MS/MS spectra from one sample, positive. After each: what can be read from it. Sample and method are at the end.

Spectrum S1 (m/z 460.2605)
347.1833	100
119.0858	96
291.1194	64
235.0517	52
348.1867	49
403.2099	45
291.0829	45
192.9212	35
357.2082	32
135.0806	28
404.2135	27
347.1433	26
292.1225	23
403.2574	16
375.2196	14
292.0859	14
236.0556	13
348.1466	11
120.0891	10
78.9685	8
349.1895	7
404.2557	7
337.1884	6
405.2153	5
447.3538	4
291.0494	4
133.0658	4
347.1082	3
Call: Fragments with one fitting formula: 135.0806 C9H11O+, 119.0858 C9H11+. Elutes at 6.1 min.

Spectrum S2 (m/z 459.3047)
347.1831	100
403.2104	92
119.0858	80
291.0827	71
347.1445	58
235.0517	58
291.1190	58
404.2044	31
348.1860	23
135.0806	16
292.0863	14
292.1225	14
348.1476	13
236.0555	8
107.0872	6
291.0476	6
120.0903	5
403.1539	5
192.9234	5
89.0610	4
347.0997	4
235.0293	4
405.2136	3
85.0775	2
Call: Fragments with one fitting formula: 135.0806 C9H11O+, 119.0858 C9H11+. Elutes at 6.1 min.

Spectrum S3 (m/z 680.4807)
495.2657	100	C30H40O4P+
439.2031	54	C26H32O4P+
551.3282	46	C34H48O4P+
607.3907	43	C38H56O4P+ loss of C4H11N
496.2691	41
663.4536	31	C42H64O4P+ loss of NH3
383.1401	28
608.3943	24
664.4561	21
552.3318	19
440.2065	18
327.0786	10	C18H16O4P+
384.1436	6
665.4548	4
609.3973	4
497.2702	4
495.1647	3
439.1464	2
553.3431	2
Call: [M+NH4]+ of C42H63O4P, probably Tris(2,4-di-tert-butylphenyl)phosphate, CC(C)(C)c1ccc(OP(=O)(Oc2ccc(C(C)(C)C)cc2C(C)(C)C)Oc2ccc(C(C)(C)C)cc2C(C)(C)C)c(C(C)(C)C)c1. Class: Organic phosphoric acids and derivatives. (p = 0.86). Elutes at 6.1 min.
Chance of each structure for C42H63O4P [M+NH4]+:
Tris(2,4-di-tert-butylphenyl)phosphate, CC(C)(C)c1ccc(OP(=O)(Oc2ccc(C(C)(C)C)cc2C(C)(C)C)Oc2ccc(C(C)(C)C)cc2C(C)(C)C)c(C(C)(C)C)c1 (0.86)
not listed (0.14)

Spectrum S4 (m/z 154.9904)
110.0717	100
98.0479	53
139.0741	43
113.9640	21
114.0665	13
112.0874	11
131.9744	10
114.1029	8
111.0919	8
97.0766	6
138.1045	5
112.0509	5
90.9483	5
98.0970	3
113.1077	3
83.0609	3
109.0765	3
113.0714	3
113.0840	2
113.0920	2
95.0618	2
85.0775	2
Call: Not annotated. Elutes at 6.1 min.

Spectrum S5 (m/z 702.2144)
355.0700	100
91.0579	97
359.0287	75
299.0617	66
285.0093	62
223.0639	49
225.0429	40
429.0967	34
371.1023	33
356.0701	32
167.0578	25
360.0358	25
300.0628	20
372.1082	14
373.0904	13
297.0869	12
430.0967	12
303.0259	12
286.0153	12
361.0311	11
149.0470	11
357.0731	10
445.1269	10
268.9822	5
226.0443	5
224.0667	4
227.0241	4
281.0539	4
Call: Likely siloxane background ion. (p = 0.95). Elutes at 6.1 min.

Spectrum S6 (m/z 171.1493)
130.0613	100
100.1125	88	C6H14N+ loss of C3H5NO
171.1492	62	C9H19N2O+ precursor
128.1435	50	C8H18N+ loss of HNCO
89.0715	50	C3H9N2O+ loss of C6H10
149.9406	18
90.9037	8
83.0862	6	C6H11+ loss of C3H8N2O
131.9315	6
112.0772	6
111.0932	5
126.1042	5
154.1363	4
110.0728	4
85.0775	4
113.1089	4
112.0884	4
Call: Tentative composition C9H19N2O+. (p = 0.64). Elutes at 6.1 min.

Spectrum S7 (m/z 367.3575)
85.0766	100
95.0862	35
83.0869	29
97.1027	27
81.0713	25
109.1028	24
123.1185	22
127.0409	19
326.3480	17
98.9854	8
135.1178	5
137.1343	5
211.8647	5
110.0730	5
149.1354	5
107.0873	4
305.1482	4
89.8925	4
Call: Fragments with one fitting formula: 135.1178 C10H15+, 95.0862 C7H11+, 85.0766 C4H9N2+. Elutes at 6.2 min.

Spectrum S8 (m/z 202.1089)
161.0822	100	C8H9N4+ loss of C2H3N
202.1090	21	C10H12N5+ precursor
179.0929	19
124.0872	14	C6H10N3+ loss of C4H2N2
120.0559	13	C6H6N3+ loss of C4H6N2
162.0892	8
134.0729	6
163.0983	6	C8H11N4+ loss of C2HN
121.0639	6
122.0731	6
95.0619	5
93.0462	5
136.0888	4
175.0998	3
135.0677	3
132.9707	3
114.9575	3
128.1441	3
Call: Composition C10H12N5+; not identified further. A better scan would help confirm this. (p = 0.98). Elutes at 6.2 min.

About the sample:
Listed for the study as a whole: Homo sapiens, environmental samples
Acquired on: Orbitrap (Q-Exactive)
Preparation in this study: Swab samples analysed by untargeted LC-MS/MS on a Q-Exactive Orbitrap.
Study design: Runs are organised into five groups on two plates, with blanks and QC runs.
Run details: material: swab
